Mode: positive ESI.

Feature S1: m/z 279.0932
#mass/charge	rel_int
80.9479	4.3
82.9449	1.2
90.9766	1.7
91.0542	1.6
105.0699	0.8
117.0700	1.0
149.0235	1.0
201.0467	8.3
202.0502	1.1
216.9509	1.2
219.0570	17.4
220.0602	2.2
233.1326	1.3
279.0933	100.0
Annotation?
Ion formula probably C18H16OP+. Eluted at 4.2 min.

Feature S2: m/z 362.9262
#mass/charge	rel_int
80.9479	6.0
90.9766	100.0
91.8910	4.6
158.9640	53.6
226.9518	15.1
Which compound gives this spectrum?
Reads as inorganic or metal-containing ion. Estimated probability 0.80. Eluted at 3.9 min.

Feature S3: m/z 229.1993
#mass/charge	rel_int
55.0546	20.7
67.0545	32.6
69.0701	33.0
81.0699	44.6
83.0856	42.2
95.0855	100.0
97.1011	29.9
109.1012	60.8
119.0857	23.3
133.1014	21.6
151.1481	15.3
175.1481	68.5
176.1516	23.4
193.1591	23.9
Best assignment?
Composition C13H26NO2+; not identified further. The selected precursor is its M+1 isotope peak. Estimated probability 0.98. Eluted at 4.1 min.

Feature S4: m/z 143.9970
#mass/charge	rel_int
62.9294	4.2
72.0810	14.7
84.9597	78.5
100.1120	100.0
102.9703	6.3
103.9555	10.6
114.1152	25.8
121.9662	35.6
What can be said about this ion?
No formula scored well. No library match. Eluted at 3.9 min.

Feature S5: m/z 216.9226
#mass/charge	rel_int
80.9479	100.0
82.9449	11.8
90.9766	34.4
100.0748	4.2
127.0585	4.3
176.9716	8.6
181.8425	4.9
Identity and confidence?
Likely salt cluster ion: C2O2ClF3Na3+. Estimated probability 0.97. Eluted at 4.0 min.

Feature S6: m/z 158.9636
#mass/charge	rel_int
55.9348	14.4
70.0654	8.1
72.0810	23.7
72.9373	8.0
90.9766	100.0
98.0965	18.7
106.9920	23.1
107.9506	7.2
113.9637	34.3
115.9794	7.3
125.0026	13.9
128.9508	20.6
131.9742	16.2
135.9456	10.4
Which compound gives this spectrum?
Reads as inorganic or metal-containing ion. A better scan would help confirm this. Estimated probability 0.67. Eluted at 3.8 min.

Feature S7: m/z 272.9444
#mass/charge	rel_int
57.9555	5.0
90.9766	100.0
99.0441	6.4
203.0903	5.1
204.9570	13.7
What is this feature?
Reads as inorganic or metal-containing ion. A better scan would help confirm this. Estimated probability 0.78. Eluted at 3.9 min.

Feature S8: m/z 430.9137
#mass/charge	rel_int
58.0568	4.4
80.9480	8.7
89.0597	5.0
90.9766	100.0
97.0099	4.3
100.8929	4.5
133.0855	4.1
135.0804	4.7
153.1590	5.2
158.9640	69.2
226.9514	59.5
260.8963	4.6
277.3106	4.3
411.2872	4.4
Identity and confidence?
Likely salt cluster ion: C6H6O12Na7+. Estimated probability 0.84. Eluted at 4.3 min.

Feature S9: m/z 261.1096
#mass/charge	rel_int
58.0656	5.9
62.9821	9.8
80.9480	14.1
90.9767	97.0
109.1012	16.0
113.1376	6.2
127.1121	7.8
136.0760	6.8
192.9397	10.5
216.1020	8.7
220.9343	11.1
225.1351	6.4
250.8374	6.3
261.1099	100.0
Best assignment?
Composition C13H18NaO4+; not identified further. Another ion of the same compound would help confirm this. Some main peaks are unassigned, so the spectrum may be mixed. Eluted at 3.9 min.

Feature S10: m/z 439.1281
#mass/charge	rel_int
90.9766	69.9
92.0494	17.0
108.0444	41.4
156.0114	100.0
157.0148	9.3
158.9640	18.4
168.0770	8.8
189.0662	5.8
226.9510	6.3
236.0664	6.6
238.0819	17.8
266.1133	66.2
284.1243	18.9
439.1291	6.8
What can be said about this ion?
Low-mass fragments fit 168.0770 C7H10N3O2+, 108.0444 C6H6NO+, 92.0494 C6H6N+. No formula scored well. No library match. Eluted at 4.1 min.

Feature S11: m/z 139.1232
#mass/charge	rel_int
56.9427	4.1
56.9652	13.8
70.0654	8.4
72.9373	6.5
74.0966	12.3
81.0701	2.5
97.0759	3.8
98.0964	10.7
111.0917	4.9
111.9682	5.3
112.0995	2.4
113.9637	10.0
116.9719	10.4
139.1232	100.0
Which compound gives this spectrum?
Ion formula probably C8H15N2+. This spectrum alone may not be enough to confirm it. Eluted at 4.0 min.

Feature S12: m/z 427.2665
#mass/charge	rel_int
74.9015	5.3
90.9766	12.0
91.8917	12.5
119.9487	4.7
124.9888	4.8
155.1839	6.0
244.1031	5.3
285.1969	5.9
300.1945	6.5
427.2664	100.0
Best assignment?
Ion formula probably C21H40NaO7+. Another ion of the same compound would help confirm this. Eluted at 3.9 min.

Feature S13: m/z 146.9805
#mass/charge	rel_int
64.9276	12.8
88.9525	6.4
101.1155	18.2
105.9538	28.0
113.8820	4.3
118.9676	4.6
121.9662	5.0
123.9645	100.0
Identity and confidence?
Reads as inorganic or metal-containing ion. Estimated probability 0.80. Eluted at 4.0 min.

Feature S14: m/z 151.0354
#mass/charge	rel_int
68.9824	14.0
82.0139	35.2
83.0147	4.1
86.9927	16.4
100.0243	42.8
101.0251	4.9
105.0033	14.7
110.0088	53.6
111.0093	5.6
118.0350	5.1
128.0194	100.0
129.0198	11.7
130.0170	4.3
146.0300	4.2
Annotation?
Likely magnesium adduct ion: MgC5H7N2O2+. Estimated probability 0.79. Eluted at 4.2 min.

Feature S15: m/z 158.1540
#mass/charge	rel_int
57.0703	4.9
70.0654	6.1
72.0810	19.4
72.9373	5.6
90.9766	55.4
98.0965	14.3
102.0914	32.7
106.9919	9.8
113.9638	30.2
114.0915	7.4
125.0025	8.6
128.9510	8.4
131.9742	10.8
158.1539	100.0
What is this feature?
C9H20NO+; most likely C9H19NO as [M+H]+. No structure assigned. Eluted at 4.2 min.

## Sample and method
Mass spectrometer: Q Exactive
This injection: run type: pooled QC
Project: Mice GI lumen contents
Tags: Metabolomics, Mice, Mice GI contents
Repository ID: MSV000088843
